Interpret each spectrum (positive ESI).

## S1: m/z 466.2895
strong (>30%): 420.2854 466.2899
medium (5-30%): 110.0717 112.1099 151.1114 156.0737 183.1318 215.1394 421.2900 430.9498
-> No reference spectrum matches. No formula scored well. Fragments with one fitting formula: 151.1114 C10H15O+. RT = 4.2 min

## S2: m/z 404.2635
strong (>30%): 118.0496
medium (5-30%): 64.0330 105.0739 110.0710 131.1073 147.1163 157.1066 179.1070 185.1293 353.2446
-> Tentative composition C20H38NO7+. RT = 4.2 min.
Fragment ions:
118.0496 C4H8NO3+
131.1073 C7H15O2+
147.1163 C11H15+
179.1070 C11H15O2+

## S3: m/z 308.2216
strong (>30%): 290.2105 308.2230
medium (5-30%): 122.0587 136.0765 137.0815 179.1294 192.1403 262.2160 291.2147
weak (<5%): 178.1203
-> Ion formula C18H30NO3+; adduct and structure open. A better scan would help confirm this. RT = 4.2 min.
Fragment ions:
136.0765 C8H10NO+
179.1294 C11H17NO+•
262.2160 C17H28NO+ loss of CH2O2
290.2105 C18H28NO2+ loss of H2O
308.2230 C18H30NO3+ (precursor)
Ranked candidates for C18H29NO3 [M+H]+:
O=C(O)CC1(CN2CC3(CCCCC3)CC2=O)CCCCC1: 0.14
none of these: 0.86

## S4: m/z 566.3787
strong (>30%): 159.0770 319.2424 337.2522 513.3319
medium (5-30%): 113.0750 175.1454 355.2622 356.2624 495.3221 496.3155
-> Ion C30H52N3O7+, likely [M+H]+ of C30H51N3O7; structure open. Class: Steroids and steroid derivatives. RT = 4.3 min.
Fragment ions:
159.0770 C6H11N2O3+
355.2622 C24H35O2+
495.3221 C30H43N2O4+ loss of H9NO3
496.3155 C29H42N3O4+ loss of CH10O3
513.3319 C30H45N2O5+ loss of 2 H2O + NH3

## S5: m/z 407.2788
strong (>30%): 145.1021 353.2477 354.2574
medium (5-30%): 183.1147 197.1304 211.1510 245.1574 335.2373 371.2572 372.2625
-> Ion C24H39O5+, likely [M+H]+ of C24H38O5; structure open. RT = 4.3 min

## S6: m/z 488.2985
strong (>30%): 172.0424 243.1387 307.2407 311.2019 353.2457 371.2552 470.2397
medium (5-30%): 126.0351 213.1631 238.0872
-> Tentative composition C26H43NNaO6+. A better scan would help confirm this. RT = 4.4 min

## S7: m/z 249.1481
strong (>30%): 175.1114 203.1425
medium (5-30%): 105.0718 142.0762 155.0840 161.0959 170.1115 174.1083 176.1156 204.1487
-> Ion formula C15H21O3+; adduct and structure open. A better scan would help confirm this. RT = 4.4 min

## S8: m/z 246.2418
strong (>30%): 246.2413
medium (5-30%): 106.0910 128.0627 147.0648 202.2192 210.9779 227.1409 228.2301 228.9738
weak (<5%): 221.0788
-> Ion formula C14H32NO2+; adduct and structure open. A better scan would help confirm this. RT = 4.5 min

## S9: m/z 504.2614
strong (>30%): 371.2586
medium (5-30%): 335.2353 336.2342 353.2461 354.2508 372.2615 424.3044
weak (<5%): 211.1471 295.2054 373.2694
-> Ion C24H42NO8S+, likely [M+NH4]+ of C24H38O8S; structure open. RT = 4.6 min

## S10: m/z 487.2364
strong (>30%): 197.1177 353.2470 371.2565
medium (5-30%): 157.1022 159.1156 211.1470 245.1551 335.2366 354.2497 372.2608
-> Tentative composition C24H39O8S+. Much of the strong signal is not assigned to this ion. RT = 4.6 min

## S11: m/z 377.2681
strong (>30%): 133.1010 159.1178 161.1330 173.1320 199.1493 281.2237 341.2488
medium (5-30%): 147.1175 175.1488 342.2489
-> Ion formula C23H37O4+; adduct and structure open. Another ion of the same compound would help confirm this. RT = 4.6 min

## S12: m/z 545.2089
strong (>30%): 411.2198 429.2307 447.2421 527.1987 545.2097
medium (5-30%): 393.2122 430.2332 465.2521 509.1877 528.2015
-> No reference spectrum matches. Formula candidates: C23H37N4O7S2+, score 0.21. Neutral losses: H2O to 527.1987, 2 H2O to 509.1877, SO3 to 465.2521. RT = 4.6 min

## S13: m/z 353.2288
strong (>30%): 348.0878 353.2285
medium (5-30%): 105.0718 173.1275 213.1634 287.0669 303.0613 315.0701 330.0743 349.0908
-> Tentative composition C18H34NaO5+. A better scan would help confirm this. RT = 4.7 min

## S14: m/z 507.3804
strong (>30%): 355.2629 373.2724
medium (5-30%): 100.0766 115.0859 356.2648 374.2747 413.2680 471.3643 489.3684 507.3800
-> Tentative composition C29H51N2O5+. A better scan would help confirm this. RT = 4.7 min

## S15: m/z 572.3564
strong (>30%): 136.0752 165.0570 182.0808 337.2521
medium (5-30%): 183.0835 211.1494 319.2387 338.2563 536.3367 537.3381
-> Tentative composition C33H50NO7+. RT = 4.8 min.
Fragment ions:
136.0752 C8H10NO+
165.0570 C12H7N+•
182.0808 C9H12NO3+
337.2521 C24H33O+
536.3367 C33H46NO5+ loss of 2 H2O

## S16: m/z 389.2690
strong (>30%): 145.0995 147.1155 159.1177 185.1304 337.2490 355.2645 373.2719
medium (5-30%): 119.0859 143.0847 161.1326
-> Ion formula C24H37O4+; adduct and structure open. A better scan would help confirm this. RT = 5.0 min

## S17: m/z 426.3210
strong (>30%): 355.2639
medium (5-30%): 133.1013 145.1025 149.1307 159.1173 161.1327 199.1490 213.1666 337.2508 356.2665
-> [M+NH4]+ of C24H40O5; a weak lead is cholic acid, CC(CCC(=O)O)C1CCC2C3C(O)CC4CC(O)CCC4(C)C3CC(O)C12C or something close to it. Class: Steroids and steroid derivatives. RT = 5.0 min.
Fragment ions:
133.1013 C10H13+
159.1173 C12H15+
161.1327 C12H17+
355.2639 C24H35O2+ loss of H9NO3
Ranked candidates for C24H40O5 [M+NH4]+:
Muricholic acid, CC(CCC(=O)O)C1CCC2C3C(O)C(O)C4CC(O)CCC4(C)C3CCC12C: 0.28
1beta,3alpha,7alpha-Trihydroxy-5beta-cholan-24-oic Acid, CC(CCC(=O)O)C1CCC2C3C(O)CC4CC(O)CC(O)C4(C)C3CCC12C: 0.10
cholic acid, CC(CCC(=O)O)C1CCC2C3C(O)CC4CC(O)CCC4(C)C3CC(O)C12C: 0.08
1,3,12-Trihydroxycholan-24-oic acid, CC(CCC(=O)O)C1CCC2C3CCC4CC(O)CC(O)C4(C)C3CC(O)C12C: 0.06
CC(CCC(=O)O)C1CC(O)C2C3CCC4CC(O)CCC4(C)C3C(O)CC12C: 0.05
none of these: 0.43

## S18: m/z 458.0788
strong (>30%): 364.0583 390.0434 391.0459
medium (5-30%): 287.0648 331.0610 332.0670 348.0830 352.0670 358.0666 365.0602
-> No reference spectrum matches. Formula candidates: C22H15F3N3O3S+, score 0.47. RT = 5.0 min

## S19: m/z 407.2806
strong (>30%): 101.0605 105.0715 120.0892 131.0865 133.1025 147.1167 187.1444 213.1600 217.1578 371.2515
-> Tentative composition C24H39O5+. A better scan would help confirm this. Much of the strong signal is not assigned to this ion. RT = 5.2 min

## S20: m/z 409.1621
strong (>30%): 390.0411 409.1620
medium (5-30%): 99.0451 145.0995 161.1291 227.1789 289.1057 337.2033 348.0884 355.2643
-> Tentative composition C22H26NaO6+. RT = 5.2 min

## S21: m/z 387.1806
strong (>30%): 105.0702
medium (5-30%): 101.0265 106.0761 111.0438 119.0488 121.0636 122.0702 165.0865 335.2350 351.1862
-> [M+H]+ of C22H26O6; best candidate, uncertain: Cc1ccc(C2OC3COC(c4ccc(C)cc4)OC3C(C(O)CO)O2)cc1. RT = 5.2 min.
Fragment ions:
105.0702 C8H9+
111.0438 C6H7O2+
119.0488 C8H7O+
Ranked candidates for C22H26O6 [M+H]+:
Cc1ccc(C2OC3COC(c4ccc(C)cc4)OC3C(C(O)CO)O2)cc1: 0.54
none of these: 0.46

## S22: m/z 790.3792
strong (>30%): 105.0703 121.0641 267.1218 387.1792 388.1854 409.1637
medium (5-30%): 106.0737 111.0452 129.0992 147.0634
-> Tentative composition C44H56NO12+. Another ion of the same compound would help confirm this. RT = 5.3 min.
Fragment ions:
105.0703 C8H9+
121.0641 C8H9O+
267.1218 C14H19O5+
387.1792 C22H27O6+
409.1637 C24H25O6+

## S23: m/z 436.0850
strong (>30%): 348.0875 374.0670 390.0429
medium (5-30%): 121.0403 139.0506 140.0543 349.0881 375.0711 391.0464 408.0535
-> Ion C23H18NO6S+, likely [M+H]+ of C23H17NO6S; structure open. RT = 5.3 min.
Fragment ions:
348.0875 C20H14NO5+ loss of C3H4OS
390.0429 C21H12NO5S+ loss of C2H6O
408.0535 C21H14NO6S+ loss of C2H4
Ranked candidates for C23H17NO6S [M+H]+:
CCOC(=S)Nc1ccc2c(c1)C(=O)OC21c2ccc(O)cc2Oc2cc(O)ccc21 (in silico): 0.11
none of these: 0.89

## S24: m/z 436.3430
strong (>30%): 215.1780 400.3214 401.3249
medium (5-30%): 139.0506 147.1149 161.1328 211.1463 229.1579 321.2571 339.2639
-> Ion formula C26H46NO4+; adduct and structure open. A better scan would help confirm this. RT = 5.3 min

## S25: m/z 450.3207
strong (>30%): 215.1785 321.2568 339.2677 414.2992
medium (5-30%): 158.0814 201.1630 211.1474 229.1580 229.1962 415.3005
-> [M+H]+ of C26H43NO5, probably Glycoursodeoxycholic acid, CC(CCC(=O)NCC(=O)O)C1CCC2C3C(O)CC4CC(O)CCC4(C)C3CCC12C. Class: Steroids and steroid derivatives. RT = 5.4 min.
Fragment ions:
158.0814 C7H12NO3+ from *C(C)CCC(=O)NCC(=O)O
201.1630 C15H21+
211.1474 C16H19+
215.1785 C16H23+
229.1580 C16H21O+
321.2568 C24H33+
339.2677 C24H35O+
414.2992 C26H40NO3+ loss of 2 H2O
Ranked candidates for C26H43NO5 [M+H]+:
Glycoursodeoxycholic acid, CC(CCC(=O)NCC(=O)O)C1CCC2C3C(O)CC4CC(O)CCC4(C)C3CCC12C: 0.81
glycodeoxycholic acid, CC(CCC(=O)NCC(=O)O)C1CCC2C3CCC4CC(O)CCC4(C)C3CC(O)C12C: 0.03
none of these: 0.16

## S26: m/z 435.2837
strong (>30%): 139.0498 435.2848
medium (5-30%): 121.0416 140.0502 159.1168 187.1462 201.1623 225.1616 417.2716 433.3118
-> Tentative composition C24H39N2O5+. A better scan would help confirm this. RT = 5.4 min.
Fragment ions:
139.0498 C6H7N2O2+
159.1168 C12H15+
435.2848 C24H39N2O5+ (precursor)

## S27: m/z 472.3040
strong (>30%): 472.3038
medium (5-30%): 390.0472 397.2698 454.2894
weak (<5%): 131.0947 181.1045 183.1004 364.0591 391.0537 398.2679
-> Tentative composition C26H43NNaO5+. A better scan would help confirm this. RT = 5.4 min

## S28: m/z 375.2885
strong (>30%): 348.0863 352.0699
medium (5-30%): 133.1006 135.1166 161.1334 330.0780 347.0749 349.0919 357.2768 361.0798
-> Tentative composition C24H39O3+. A better scan would help confirm this. Much of the strong signal is not assigned to this ion. RT = 5.4 min

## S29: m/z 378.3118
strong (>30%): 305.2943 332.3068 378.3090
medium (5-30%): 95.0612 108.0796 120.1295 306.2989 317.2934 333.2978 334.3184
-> Ion C22H40N3O2+, likely [M+H]+ of C22H39N3O2; structure open. Class: Carboxylic acids and derivatives. A better scan would help confirm this. RT = 5.6 min.
Fragment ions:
95.0612 C5H7N2+
305.2943 C20H37N2+ loss of C2H3NO2
332.3068 C21H38N3+ loss of CH2O2
378.3090 C22H40N3O2+ (precursor)
Ranked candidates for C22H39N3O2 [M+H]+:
CCCCCCCCCCCCCCCC1NC(C(=O)O)Cc2[nH]cnc21 (in silico): 0.16
none of these: 0.84

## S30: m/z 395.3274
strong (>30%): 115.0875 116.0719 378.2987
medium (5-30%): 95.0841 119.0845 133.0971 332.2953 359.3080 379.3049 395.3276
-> Tentative composition C23H43N2O3+. A better scan would help confirm this. RT = 5.9 min

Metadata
Sample origin: Mus musculus
Mass spectrometer: impact
Study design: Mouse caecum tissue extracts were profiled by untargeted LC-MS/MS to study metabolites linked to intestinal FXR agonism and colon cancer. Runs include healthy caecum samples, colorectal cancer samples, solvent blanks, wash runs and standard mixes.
Run details: method: C18 RP-UHPLC, Bruker Maxis Impact, positive ESI; extract: methanol-water (1:1); health: healthy; material: caecum tissue
Title: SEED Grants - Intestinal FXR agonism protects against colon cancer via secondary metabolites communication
Tags: SEED Grants, Mouse, GNPS, Metabolomics
